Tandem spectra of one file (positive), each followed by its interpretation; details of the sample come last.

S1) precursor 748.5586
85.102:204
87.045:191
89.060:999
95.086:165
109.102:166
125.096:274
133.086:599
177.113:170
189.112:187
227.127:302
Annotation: Candidate ion formulas, none certain: C40H78NO11+ (score 0.33, explains 100%). Small ions: 109.102 C8H13+, 95.086 C7H11+, 89.060 C4H9O2+, 87.045 C4H7O2+, 85.102 C6H13+. Possible markers: 89.060 (polyethylene glycol unit). Observed at 313 s.

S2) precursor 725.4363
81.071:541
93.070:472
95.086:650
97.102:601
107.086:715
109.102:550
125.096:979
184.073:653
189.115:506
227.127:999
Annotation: Candidate ion formulas, none certain: C41H61N2O9+ (score 0.12, explains 100%). Small ions: 109.102 C8H13+, 107.086 C8H11+, 97.102 C7H13+, 95.086 C7H11+, 93.070 C7H9+, 81.071 C6H9+. Observed at 322 s.

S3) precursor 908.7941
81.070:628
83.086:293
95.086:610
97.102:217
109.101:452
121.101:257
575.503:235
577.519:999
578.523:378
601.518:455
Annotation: Ion formula probably C55H106NO8+. Observed at 379 s.

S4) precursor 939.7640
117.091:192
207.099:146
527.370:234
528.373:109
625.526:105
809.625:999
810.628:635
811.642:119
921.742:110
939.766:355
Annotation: C57H104NaO8+; most likely C57H104O8 as [M+Na]+. No structure assigned. This scan alone may not settle the call. Estimated probability 0.72. Observed at 433 s.

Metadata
Listed for the study as a whole: Homo sapiens, environmental samples
MS platform: Orbitrap (Q-Exactive)
Study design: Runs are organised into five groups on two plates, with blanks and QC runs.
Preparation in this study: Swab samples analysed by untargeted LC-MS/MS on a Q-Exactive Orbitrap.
Material: swab
MassIVE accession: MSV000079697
